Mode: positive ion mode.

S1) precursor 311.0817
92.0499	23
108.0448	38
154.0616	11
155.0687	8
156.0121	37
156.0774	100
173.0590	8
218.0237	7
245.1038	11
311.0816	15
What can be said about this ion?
[M+H]+ of C12H14N4O4S, probably Sulfadimethoxine, COc1cc(NS(=O)(=O)c2ccc(N)cc2)nc(OC)n1. tR 3.9 min.
Candidates for C12H14N4O4S [M+H]+, with the chance of each: Sulfadimethoxine, COc1cc(NS(=O)(=O)c2ccc(N)cc2)nc(OC)n1 0.79; sulphamoprine, COc1cc(OC)nc(NS(=O)(=O)c2ccc(N)cc2)n1 0.09; Sulfadoxine, COc1ncnc(NS(=O)(=O)c2ccc(N)cc2)c1OC 0.05; something else 0.07
Annotated peaks: 92.0499 C6H6N+ (piece *c1ccc(N)cc1); 108.0448 C6H6NO+; 154.0616 C6H8N3O2+ (piece *Nc1cc(OC)nc(OC)n1); 156.0121 C6H6NO2S+ (piece *S(=O)(=O)c1ccc(N)cc1); 156.0774 C6H10N3O2+ (piece *Nc1cc(OC)nc(OC)n1); 218.0237 C6H8N3O4S+ (piece *S(=O)(=O)Nc1cc(OC)nc(OC)n1); 245.1038 C12H13N4O2+ loss of H2O2S; 311.0816 precursor

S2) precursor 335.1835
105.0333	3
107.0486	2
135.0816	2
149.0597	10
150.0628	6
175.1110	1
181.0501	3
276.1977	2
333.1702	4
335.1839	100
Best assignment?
By mass alone: 135.0816 C9H11O+. Formula: undetermined. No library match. tR 3.9 min.

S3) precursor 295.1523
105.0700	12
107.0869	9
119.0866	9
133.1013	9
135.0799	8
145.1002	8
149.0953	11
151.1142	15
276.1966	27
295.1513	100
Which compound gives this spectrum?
Losses from the precursor: C6H10O4 to 149.0953. By mass alone: 133.1013 C10H13+, 119.0866 C9H11+, 105.0700 C8H9+. Formula: undetermined. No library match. tR 4.0 min.

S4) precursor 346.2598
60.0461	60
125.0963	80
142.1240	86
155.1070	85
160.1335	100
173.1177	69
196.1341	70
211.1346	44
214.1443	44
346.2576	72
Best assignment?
Candidate ion formulas, none certain: C18H36NO5+ 0.87. The first would be C18H35NO5 as [M+H]+. Assuming C18H36NO5+: assigned ions: 214.1443 C11H20NO3+, 173.1177 C9H17O3+, 160.1335 C8H18NO2+, 155.1070 C9H15O2+, 142.1240 C8H16NO+, 125.0963 C8H13O+. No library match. tR 4.0 min.

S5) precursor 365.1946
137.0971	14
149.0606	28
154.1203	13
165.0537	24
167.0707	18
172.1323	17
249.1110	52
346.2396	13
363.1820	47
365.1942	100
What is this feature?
Ion formula probably C18H30NaO6+. tR 4.1 min.
Annotated peaks: 137.0971 C9H13O+; 149.0606 C9H9O2+; 165.0537 C7H10NaO3+; 167.0707 C9H11O3+; 249.1110 C12H18NaO4+; 365.1942 precursor

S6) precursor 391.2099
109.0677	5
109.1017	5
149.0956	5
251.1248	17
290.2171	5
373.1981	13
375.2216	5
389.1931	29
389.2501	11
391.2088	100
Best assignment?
The ion is C20H32NaO6+. tR 4.3 min.

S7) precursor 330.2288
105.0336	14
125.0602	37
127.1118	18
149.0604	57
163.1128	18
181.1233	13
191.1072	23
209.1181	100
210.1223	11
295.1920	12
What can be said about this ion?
Likely formula C17H28O5 ([M+NH4]+, ion C17H32NO5+). A better scan would help confirm this. tR 4.3 min.
Annotated peaks: 105.0336 C7H5O+; 125.0602 C7H9O2+; 127.1118 C8H15O+; 149.0604 C9H9O2+; 163.1128 C11H15O+; 181.1233 C11H17O2+; 295.1920 C17H27O4+ loss of H2O + NH3

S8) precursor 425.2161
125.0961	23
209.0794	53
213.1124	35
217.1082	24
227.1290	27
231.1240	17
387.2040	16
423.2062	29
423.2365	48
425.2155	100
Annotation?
The ion at 213.1124 would be the monomer if this is a proton-bound dimer. Formula: undetermined. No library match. tR 4.3 min.

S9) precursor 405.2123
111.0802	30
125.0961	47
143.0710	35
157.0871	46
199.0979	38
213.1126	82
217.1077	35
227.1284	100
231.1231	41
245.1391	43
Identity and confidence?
Ion formula probably C19H33O9+. tR 4.4 min.
Annotated peaks: 111.0802 C7H11O+; 125.0961 C8H13O+; 143.0710 C7H11O3+; 157.0871 C8H13O3+; 199.0979 C10H15O4+; 213.1126 C11H17O4+; 217.1077 C10H17O5+; 227.1284 C12H19O4+; 231.1231 C11H19O5+; 245.1391 C12H21O5+

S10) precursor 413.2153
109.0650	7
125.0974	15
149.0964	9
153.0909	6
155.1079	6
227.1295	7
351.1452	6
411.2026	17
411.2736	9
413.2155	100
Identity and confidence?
Ion formula probably C19H34NaO8+. Another ion of the same compound would help confirm this. tR 4.4 min.
Annotated peaks: 109.0650 C7H9O+; 125.0974 C8H13O+; 149.0964 C10H13O+; 153.0909 C9H13O2+; 155.1079 C9H15O2+; 227.1295 C12H19O4+; 413.2155 precursor

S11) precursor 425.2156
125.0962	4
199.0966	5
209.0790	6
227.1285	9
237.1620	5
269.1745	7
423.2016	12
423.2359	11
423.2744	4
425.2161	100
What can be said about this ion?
Ion formula probably C20H34NaO8+. tR 4.4 min.
Annotated peaks: 125.0962 C8H13O+; 199.0966 C10H15O4+; 209.0790 C9H14NaO4+; 227.1285 C12H19O4+; 425.2161 precursor

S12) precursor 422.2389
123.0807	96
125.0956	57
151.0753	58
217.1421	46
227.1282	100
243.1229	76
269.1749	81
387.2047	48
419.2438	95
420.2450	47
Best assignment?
Ion formula probably C19H36NO9+. tR 4.4 min.
Annotated peaks: 123.0807 C8H11O+; 151.0753 C9H11O2+; 227.1282 C12H19O4+; 243.1229 C12H19O5+; 269.1749 C15H25O4+; 387.2047 C19H31O8+ loss of H2O + NH3

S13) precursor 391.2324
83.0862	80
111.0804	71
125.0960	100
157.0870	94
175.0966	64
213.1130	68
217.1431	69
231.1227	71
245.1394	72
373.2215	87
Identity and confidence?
Ion formula probably C19H35O8+. tR 4.4 min.
Annotated peaks: 83.0862 C6H11+; 111.0804 C7H11O+; 125.0960 C8H13O+; 157.0870 C8H13O3+; 175.0966 C8H15O4+; 213.1130 C11H17O4+; 217.1431 C11H21O4+; 231.1227 C11H19O5+; 245.1394 C12H21O5+; 373.2215 C19H33O7+ loss of H2O

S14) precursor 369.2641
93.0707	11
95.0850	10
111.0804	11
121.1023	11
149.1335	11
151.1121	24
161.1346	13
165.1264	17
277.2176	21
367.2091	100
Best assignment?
Likely formula C21H36O5 ([M+H]+, ion C21H37O5+). tR 4.4 min.

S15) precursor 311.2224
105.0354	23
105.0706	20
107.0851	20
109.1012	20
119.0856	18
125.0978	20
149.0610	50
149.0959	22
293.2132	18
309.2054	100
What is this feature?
The ion is C18H31O4+. tR 4.5 min.
Annotated peaks: 105.0706 C8H9+; 107.0851 C8H11+; 109.1012 C8H13+; 119.0856 C9H11+; 149.0610 C9H9O2+; 149.0959 C10H13O+; 293.2132 C18H29O3+ loss of H2O

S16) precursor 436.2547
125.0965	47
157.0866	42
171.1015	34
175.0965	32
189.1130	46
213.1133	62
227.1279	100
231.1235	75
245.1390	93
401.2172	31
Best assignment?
Ion formula probably C20H38NO9+. tR 4.5 min.
Annotated peaks: 125.0965 C8H13O+; 157.0866 C8H13O3+; 171.1015 C9H15O3+; 175.0965 C8H15O4+; 189.1130 C9H17O4+; 213.1133 C11H17O4+; 227.1279 C12H19O4+; 231.1235 C11H19O5+; 245.1390 C12H21O5+; 401.2172 C20H33O8+ loss of H2O + NH3

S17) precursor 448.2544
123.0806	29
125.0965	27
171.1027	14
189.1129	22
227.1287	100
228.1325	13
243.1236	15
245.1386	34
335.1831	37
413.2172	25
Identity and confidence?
Ion formula probably C21H38NO9+. tR 4.6 min.
Annotated peaks: 123.0806 C8H11O+; 125.0965 C8H13O+; 171.1027 C9H15O3+; 189.1129 C9H17O4+; 227.1287 C12H19O4+; 243.1236 C12H19O5+; 245.1386 C12H21O5+; 413.2172 C21H33O8+ loss of H2O + NH3

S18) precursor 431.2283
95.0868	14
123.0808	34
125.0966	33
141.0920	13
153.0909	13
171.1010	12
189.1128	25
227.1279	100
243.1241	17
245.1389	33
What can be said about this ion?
Ion formula probably C21H35O9+. tR 4.6 min.
Annotated peaks: 95.0868 C7H11+; 123.0808 C8H11O+; 125.0966 C8H13O+; 141.0920 C8H13O2+; 153.0909 C9H13O2+; 189.1128 C9H17O4+; 227.1279 C12H19O4+; 243.1241 C12H19O5+; 245.1389 C12H21O5+

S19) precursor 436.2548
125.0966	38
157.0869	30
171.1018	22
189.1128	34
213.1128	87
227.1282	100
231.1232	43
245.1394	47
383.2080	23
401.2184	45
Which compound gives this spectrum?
Ion formula probably C20H38NO9+. tR 4.6 min.
Annotated peaks: 125.0966 C8H13O+; 157.0869 C8H13O3+; 171.1018 C9H15O3+; 189.1128 C9H17O4+; 213.1128 C11H17O4+; 227.1282 C12H19O4+; 231.1232 C11H19O5+; 245.1394 C12H21O5+; 383.2080 C20H31O7+ loss of 2 H2O + NH3; 401.2184 C20H33O8+ loss of H2O + NH3

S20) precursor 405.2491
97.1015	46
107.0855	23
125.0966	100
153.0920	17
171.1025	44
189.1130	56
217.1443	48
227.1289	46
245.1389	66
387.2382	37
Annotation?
Ion formula probably C20H37O8+. tR 4.7 min.
Annotated peaks: 97.1015 C7H13+; 107.0855 C8H11+; 125.0966 C8H13O+; 153.0920 C9H13O2+; 171.1025 C9H15O3+; 189.1130 C9H17O4+; 217.1443 C11H21O4+; 227.1289 C12H19O4+; 245.1389 C12H21O5+; 387.2382 C20H35O7+ loss of H2O

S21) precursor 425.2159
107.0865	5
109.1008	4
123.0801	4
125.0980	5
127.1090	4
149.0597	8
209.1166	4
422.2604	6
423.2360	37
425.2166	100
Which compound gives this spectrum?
By mass alone: 109.1008 C8H13+, 107.0865 C8H11+. Formula: undetermined. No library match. tR 4.7 min.

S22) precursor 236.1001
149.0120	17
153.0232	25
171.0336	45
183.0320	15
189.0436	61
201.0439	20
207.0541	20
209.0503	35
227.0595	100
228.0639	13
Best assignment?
Probably not a sample metabolite as such: calcium adduct ion, CaC8H22NO2S+. tR 4.8 min.

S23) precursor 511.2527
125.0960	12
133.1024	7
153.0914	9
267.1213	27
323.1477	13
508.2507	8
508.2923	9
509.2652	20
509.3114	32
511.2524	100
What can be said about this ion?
Ion formula probably C24H40NaO10+. tR 4.9 min.
Annotated peaks: 125.0960 C8H13O+; 133.1024 C10H13+; 153.0914 C9H13O2+; 267.1213 C12H20NaO5+; 323.1477 C15H24NaO6+; 511.2524 precursor

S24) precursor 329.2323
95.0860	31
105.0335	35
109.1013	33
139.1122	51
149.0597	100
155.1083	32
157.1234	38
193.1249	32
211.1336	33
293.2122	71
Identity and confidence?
A weak lead: FA 18:2;O3, C18H32O5, [M+H]+. tR 4.9 min.
Annotated peaks: 95.0860 C7H11+; 105.0335 C7H5O+; 109.1013 C8H13+; 139.1122 C9H15O+; 149.0597 C9H9O2+; 157.1234 C9H17O2+; 211.1336 C12H19O3+; 293.2122 C18H29O3+ loss of 2 H2O

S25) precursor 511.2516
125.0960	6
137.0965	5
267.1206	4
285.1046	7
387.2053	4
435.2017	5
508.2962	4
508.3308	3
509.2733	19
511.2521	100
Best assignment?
Ion formula probably C24H40NaO10+. A better scan would help confirm this. tR 5.0 min.

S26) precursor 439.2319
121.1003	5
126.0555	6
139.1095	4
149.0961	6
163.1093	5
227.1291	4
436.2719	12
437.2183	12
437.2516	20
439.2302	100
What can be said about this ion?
By mass alone: 126.0555 C6H8NO2+. Formula: undetermined. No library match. tR 5.0 min.

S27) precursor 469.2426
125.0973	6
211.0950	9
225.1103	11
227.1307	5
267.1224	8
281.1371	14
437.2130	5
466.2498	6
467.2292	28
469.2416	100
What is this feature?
Ion formula probably C22H38NaO9+. Another ion of the same compound would help confirm this. tR 5.0 min.
Annotated peaks: 125.0973 C8H13O+; 211.0950 C9H16NaO4+; 225.1103 C10H18NaO4+; 281.1371 C13H22NaO5+; 469.2416 precursor

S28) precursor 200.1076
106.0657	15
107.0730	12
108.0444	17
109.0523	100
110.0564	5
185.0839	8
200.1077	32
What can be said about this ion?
Tentatively 3-(4-methylanilino)phenol, Cc1ccc(Nc2cccc(O)c2)cc1 or a related isomer (C13H13NO, [M+H]+). Class: Benzene and substituted derivatives. tR 5.1 min.
Annotated peaks: 106.0657 C7H8N+ loss of C6H6O; 107.0730 C7H9N+•; 108.0444 C6H6NO+ loss of C7H8; 109.0523 C6H7NO+•; 200.1077 precursor

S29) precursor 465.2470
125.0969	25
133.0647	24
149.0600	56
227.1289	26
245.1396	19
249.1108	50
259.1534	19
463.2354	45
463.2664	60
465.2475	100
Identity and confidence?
By mass alone: 125.0969 C8H13O+. Formula: undetermined. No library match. tR 5.1 min.

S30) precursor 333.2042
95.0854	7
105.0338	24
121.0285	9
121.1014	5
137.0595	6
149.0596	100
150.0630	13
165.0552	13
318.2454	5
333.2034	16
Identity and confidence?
Ion formula probably C18H30NaO4+. Another ion of the same compound would help confirm this. tR 5.1 min.
Annotated peaks: 95.0854 C7H11+; 105.0338 C7H5O+; 121.0285 C7H5O2+; 121.1014 C9H13+; 137.0595 C8H9O2+; 149.0596 C9H9O2+; 165.0552 C9H9O3+; 333.2034 precursor

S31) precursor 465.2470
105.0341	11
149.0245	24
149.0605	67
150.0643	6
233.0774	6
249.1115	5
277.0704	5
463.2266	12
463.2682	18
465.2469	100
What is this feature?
Ion formula probably C23H38NaO8+. tR 5.1 min.
Candidates for C23H38O8 [M+Na]+, with the chance of each: CCCCOCCOCCOCCOCCOCCOCCOC(=O)c1ccccc1 0.48; something else 0.52
Annotated peaks: 105.0341 C7H5O+; 149.0245 C8H5O3+; 149.0605 C9H9O2+; 249.1115 C12H18NaO4+; 277.0704 C12H14NaO6+; 465.2469 precursor

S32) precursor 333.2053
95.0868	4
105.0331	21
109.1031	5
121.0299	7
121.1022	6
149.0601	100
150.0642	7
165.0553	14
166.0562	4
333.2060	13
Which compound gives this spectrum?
Ion formula probably C20H29O4+. This spectrum alone may not be enough to confirm it. tR 5.2 min.
Candidates for C20H28O4 [M+H]+, with the chance of each: CC(C)(O)c1ccc2c(c1)C(O)CC1C(C)(C(=O)O)CCCC21C 0.09; CC12CCC3C(C(C(=O)O)C=C4CC(O)CCC43C)C1CCC2=O 0.03; something else 0.88
Annotated peaks: 95.0868 C7H11+; 105.0331 C7H5O+; 121.0299 C7H5O2+; 121.1022 C9H13+; 149.0601 C9H9O2+; 165.0553 C9H9O3+; 333.2060 precursor

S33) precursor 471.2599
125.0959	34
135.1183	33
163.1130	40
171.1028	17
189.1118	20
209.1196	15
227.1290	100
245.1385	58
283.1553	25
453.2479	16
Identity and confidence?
Likely formula C24H38O9 ([M+H]+, ion C24H39O9+). tR 5.2 min.
Annotated peaks: 125.0959 C8H13O+; 135.1183 C10H15+; 163.1130 C11H15O+; 171.1028 C9H15O3+; 189.1118 C9H17O4+; 227.1290 C12H19O4+; 245.1385 C12H21O5+; 283.1553 C15H23O5+; 453.2479 C24H37O8+ loss of H2O

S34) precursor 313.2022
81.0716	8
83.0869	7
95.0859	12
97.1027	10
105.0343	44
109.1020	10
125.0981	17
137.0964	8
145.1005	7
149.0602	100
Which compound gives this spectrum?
Ion formula probably C17H29O5+. A better scan would help confirm this. tR 5.2 min.
Annotated peaks: 95.0859 C7H11+; 105.0343 C7H5O+; 109.1020 C8H13+; 137.0964 C9H13O+; 149.0602 C9H9O2+

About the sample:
Sample origin: Homo sapiens
Instrument: impact
Study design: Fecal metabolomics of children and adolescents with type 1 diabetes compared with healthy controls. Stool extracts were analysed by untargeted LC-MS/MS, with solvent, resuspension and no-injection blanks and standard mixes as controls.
Clinical group: healthy
Method: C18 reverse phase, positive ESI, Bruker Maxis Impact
Material: feces
Extract: methanol-water (1:1)
Title: SEED Grants - - Fecal
Tags: GNPS, SEED Grants, Metabolomics, Fecal
Accession: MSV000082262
